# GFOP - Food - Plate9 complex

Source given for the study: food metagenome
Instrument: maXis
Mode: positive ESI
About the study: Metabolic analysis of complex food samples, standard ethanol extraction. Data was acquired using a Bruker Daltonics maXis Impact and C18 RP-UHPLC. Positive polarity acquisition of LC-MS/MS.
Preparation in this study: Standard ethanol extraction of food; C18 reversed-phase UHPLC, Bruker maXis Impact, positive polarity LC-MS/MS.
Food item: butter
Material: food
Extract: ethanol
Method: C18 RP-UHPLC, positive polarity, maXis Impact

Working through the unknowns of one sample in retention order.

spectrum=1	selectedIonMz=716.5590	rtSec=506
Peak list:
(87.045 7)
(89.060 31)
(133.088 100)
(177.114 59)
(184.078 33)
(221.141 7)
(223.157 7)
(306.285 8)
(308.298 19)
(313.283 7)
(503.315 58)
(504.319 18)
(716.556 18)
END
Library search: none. No formula scored well. Fragments with one fitting formula: 89.060 C4H9O2+, 87.045 C4H7O2+. Often a marker: 89.060 (polyethylene glycol unit); isomers are possible.

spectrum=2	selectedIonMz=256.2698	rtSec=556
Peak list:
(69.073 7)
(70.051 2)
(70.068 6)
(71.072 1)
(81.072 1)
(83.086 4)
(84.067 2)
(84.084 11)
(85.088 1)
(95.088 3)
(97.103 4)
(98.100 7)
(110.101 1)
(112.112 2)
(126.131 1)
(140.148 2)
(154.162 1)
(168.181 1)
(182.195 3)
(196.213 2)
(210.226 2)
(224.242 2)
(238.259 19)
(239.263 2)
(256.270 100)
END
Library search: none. No formula scored well. Precursor loses H2O to 238.259.

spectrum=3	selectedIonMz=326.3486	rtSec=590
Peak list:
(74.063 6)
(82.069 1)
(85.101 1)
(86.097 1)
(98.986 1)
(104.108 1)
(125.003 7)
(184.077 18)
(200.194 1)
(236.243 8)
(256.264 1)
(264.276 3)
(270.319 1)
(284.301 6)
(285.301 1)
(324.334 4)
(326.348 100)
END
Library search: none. No formula scored well. Fragments with one fitting formula: 104.108 C5H14NO+, 86.097 C5H12N+.

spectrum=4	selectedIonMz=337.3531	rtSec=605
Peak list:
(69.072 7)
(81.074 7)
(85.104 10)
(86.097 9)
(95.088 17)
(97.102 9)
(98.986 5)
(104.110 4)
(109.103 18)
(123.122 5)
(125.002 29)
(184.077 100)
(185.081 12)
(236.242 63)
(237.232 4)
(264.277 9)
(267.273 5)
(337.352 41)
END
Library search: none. No formula scored well. Fragments with one fitting formula: 97.102 C7H13+, 86.097 C5H12N+.

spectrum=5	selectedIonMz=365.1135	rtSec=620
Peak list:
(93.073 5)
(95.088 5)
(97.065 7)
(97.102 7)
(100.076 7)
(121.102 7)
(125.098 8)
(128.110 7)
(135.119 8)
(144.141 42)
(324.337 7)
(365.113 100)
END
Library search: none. No formula scored well. Fragments with one fitting formula: 125.098 C8H13O+, 121.102 C9H13+, 100.076 C5H10NO+, 97.102 C7H13+.

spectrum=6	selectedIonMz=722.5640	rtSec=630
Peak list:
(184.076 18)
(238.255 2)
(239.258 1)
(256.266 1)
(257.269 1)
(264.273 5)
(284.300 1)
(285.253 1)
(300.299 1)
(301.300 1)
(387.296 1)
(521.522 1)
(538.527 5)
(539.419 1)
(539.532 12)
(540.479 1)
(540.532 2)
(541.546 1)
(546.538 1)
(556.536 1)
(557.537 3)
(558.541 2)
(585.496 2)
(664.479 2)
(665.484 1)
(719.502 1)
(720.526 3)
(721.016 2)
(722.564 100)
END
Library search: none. Ranked ion formulas (unconfirmed): C39H82NO6P2+, score 0.20.

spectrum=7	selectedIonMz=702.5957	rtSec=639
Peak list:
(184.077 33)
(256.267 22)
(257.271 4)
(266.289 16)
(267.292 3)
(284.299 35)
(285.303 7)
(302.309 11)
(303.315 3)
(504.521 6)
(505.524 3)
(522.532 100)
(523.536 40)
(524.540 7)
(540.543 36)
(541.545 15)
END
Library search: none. No formula scored well. Precursor loses C6H10O5 to 540.543, C6H12O6 to 522.532.

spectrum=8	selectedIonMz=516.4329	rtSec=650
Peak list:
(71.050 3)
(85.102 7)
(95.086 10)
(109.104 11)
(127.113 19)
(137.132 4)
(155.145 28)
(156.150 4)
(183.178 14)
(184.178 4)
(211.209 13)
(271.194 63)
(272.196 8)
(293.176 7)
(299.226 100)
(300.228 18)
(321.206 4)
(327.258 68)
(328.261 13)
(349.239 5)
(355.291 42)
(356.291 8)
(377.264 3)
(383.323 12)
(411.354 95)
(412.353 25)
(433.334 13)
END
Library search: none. No formula scored well. Fragments with one fitting formula: 127.113 C8H15O+, 95.086 C7H11+, 85.102 C6H13+.
